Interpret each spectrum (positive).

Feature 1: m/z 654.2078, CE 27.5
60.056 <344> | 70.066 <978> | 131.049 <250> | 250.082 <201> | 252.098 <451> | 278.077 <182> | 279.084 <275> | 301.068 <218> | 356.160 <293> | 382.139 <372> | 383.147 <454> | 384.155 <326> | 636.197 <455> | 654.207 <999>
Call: Mass differences fit H2O to 636.197.

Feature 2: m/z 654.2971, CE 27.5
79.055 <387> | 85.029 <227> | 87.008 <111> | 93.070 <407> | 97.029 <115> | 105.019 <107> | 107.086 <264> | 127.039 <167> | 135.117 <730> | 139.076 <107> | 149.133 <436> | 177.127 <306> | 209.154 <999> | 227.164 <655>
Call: Ion formula probably C28H48NO16+. (p = 0.65).
Peak formulas, by exact mass: m/z 227.164 C13H23O3+; m/z 209.154 C13H21O2+; m/z 177.127 C12H17O+; m/z 149.133 C11H17+; m/z 139.076 C8H11O2+; m/z 135.117 C10H15+; m/z 127.039 C6H7O3+; m/z 107.086 C8H11+; m/z 105.019 C3H5O4+; m/z 97.029 C5H5O2+; m/z 93.070 C7H9+; m/z 87.008 C3H3O3+; m/z 85.029 C4H5O2+; m/z 79.055 C6H7+

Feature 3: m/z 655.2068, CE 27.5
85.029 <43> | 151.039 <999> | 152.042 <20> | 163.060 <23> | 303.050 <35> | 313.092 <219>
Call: Ion formula probably C26H39O19+. (p = 0.73).
Peak formulas, by exact mass: m/z 313.092 C14H17O8+; m/z 151.039 C8H7O3+; m/z 85.029 C4H5O2+

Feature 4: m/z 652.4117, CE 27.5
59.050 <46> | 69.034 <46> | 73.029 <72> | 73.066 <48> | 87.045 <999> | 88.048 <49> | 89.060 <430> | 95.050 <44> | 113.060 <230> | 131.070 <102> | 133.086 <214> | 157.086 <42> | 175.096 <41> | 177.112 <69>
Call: [M+NH4]+ of C28H58O15; best candidate, uncertain: HO-PEG14-OH, OCCOCCOCCOCCOCCOCCOCCOCCOCCOCCOCCOCCOCCOCCO. (p = 0.68).
Peak formulas, by exact mass: m/z 177.112 C8H17O4+; m/z 175.096 C8H15O4+; m/z 157.086 C8H13O3+; m/z 133.086 C6H13O3+; m/z 131.070 C6H11O3+; m/z 113.060 C6H9O2+; m/z 95.050 C6H7O+; m/z 89.060 C4H9O2+; m/z 87.045 C4H7O2+; m/z 73.066 C4H9O+; m/z 73.029 C3H5O2+; m/z 69.034 C4H5O+; m/z 59.050 C3H7O+
Chance of each structure for C28H58O15 [M+NH4]+: HO-PEG14-OH, OCCOCCOCCOCCOCCOCCOCCOCCOCCOCCOCCOCCOCCOCCO, p=68%; something else, p=32%

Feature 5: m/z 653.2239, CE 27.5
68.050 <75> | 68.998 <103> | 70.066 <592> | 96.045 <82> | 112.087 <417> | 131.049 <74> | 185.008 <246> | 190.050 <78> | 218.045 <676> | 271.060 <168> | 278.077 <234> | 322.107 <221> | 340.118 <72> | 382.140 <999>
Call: By mass alone: 112.087 C5H10N3+, 96.045 C5H6NO+.

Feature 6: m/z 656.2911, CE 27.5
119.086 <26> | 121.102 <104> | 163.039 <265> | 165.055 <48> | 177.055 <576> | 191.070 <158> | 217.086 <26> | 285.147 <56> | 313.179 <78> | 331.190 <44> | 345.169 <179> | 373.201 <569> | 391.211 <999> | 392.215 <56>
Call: Likely formula C31H42O14 ([M+NH4]+, ion C31H46NO14+). (p = 0.82).
Peak formulas, by exact mass: m/z 391.211 C22H31O6+; m/z 373.201 C22H29O5+; m/z 345.169 C20H25O5+; m/z 331.190 C20H27O4+; m/z 313.179 C20H25O3+; m/z 191.070 C11H11O3+; m/z 177.055 C10H9O3+; m/z 165.055 C9H9O3+; m/z 163.039 C9H7O3+; m/z 121.102 C9H13+

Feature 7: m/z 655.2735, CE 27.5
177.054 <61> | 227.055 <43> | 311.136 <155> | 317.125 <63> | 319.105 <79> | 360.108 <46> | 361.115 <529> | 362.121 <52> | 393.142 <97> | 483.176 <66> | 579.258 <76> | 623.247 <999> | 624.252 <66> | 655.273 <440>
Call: Likely C=CC1=C(C)C(Cc2[nH]c(C3c4[nH]c(CC5NC(=O)C(C)=C5CCO)c(C)c4C(=O)C3C(=O)OC)c(CCC(=O)O)c2C)NC1=O (C34H40N4O8, [M+Na]+). Class: Tetrapyrroles and derivatives. (p = 0.72).
Peak formulas, by exact mass: m/z 655.273 precursor; m/z 623.247 C33H36N4NaO7+ (loss of CH4O); m/z 579.258 C32H36N4NaO5+ (loss of C2H4O3); m/z 360.108 C18H18NO7+; m/z 319.105 C17H16N2NaO3+; m/z 317.125 C15H17N4O4+; m/z 227.055 C10H11O6+; m/z 177.054 C10H9O3+
Chance of each structure for C34H40N4O8 [M+Na]+: C=CC1=C(C)C(Cc2[nH]c(C3c4[nH]c(CC5NC(=O)C(C)=C5CCO)c(C)c4C(=O)C3C(=O)OC)c(CCC(=O)O)c2C)NC1=O, p=72%; something else, p=28%

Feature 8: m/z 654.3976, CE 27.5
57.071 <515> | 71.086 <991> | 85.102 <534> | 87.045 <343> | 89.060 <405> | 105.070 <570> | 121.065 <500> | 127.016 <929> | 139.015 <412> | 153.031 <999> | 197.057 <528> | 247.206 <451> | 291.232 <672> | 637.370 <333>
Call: Mass differences fit NH3 to 637.370. By mass alone: 121.065 C8H9O+, 105.070 C8H9+, 89.060 C4H9O2+, 87.045 C4H7O2+, 85.102 C6H13+. Often a marker: 89.060 (polyethylene glycol unit); isomers are possible.

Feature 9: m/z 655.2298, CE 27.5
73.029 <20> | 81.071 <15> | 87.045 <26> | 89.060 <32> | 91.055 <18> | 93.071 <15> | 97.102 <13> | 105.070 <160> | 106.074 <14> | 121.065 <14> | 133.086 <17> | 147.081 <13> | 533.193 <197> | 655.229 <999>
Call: By mass alone: 133.086 C6H13O3+, 121.065 C8H9O+, 105.070 C8H9+, 97.102 C7H13+, 93.071 C7H9+, 91.055 C7H7+, 89.060 C4H9O2+, 87.045 C4H7O2+, 81.071 C6H9+. Often a marker: 89.060 (polyethylene glycol unit); isomers are possible.

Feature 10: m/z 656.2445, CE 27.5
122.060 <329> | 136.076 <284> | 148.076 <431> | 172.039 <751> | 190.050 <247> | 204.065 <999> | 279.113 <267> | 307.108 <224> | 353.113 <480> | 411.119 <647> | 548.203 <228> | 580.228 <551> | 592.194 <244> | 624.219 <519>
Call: Mass differences fit CH4O to 624.219. By mass alone: 136.076 C8H10NO+, 122.060 C7H8NO+. Often a marker: 136.076 (tyrosine immonium); isomers are possible. Ranked ion formulas (unconfirmed): C23H48NO16P2+, score 0.12.

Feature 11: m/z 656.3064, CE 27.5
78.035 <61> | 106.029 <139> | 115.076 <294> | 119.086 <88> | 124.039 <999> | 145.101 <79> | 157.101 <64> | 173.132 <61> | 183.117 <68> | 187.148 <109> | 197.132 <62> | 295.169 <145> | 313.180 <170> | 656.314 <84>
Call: Likely formula C35H45NO11 ([M+H]+, ion C35H46NO11+). (p = 0.84).
Peak formulas, by exact mass: m/z 656.314 precursor; m/z 313.180 C20H25O3+; m/z 295.169 C20H23O2+; m/z 197.132 C15H17+; m/z 187.148 C14H19+; m/z 183.117 C14H15+; m/z 173.132 C13H17+; m/z 157.101 C12H13+; m/z 145.101 C11H13+; m/z 124.039 C6H6NO2+; m/z 119.086 C9H11+; m/z 115.076 C6H11O2+; m/z 106.029 C6H4NO+; m/z 78.035 C5H4N+

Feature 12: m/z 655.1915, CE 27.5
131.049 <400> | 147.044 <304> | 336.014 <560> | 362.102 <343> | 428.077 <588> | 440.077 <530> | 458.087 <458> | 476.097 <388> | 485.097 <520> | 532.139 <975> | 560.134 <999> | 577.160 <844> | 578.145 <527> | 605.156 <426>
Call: Ranked ion formulas (unconfirmed): C35H31N2O11+, score 0.11.

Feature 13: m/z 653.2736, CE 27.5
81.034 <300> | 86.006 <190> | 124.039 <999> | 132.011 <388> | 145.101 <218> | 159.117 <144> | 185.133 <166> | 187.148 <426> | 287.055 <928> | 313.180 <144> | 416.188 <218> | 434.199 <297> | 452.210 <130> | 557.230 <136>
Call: Ranked ion formulas (unconfirmed): C31H45N2O11S+, score 0.54. The first would be C31H44N2O11S as [M+H]+. If C31H45N2O11S+: main product ions: 452.210 C23H34NO6S+, 434.199 C23H32NO5S+, 416.188 C23H30NO4S+, 187.148 C14H19+, 185.133 C14H17+, 159.117 C12H15+, 145.101 C11H13+, 132.011 C4H6NO2S+, 124.039 C6H6NO2+, 86.006 C3H4NS+, 81.034 C5H5O+.

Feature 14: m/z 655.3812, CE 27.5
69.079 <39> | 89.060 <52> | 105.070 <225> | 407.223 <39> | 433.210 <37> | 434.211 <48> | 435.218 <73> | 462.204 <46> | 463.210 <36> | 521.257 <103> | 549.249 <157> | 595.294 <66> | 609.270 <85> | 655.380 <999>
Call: By mass alone: 105.070 C8H9+, 89.060 C4H9O2+. Often a marker: 89.060 (polyethylene glycol unit); isomers are possible.

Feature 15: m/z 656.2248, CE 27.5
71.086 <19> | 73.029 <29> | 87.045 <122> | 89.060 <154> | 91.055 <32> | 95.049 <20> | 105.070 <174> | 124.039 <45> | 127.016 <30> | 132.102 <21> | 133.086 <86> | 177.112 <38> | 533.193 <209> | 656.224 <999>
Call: By mass alone: 133.086 C6H13O3+, 132.102 C6H14NO2+, 124.039 C6H6NO2+, 105.070 C8H9+, 95.049 C6H7O+, 91.055 C7H7+, 89.060 C4H9O2+, 87.045 C4H7O2+, 73.029 C3H5O2+, 71.086 C5H11+. Often a marker: 133.086 (polyethylene glycol unit), 91.055 (benzyl or tropylium), 89.060 (polyethylene glycol unit); isomers are possible.

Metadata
Source given for the study: Scutellaria barbata
Instrument: Q Exactive
Study: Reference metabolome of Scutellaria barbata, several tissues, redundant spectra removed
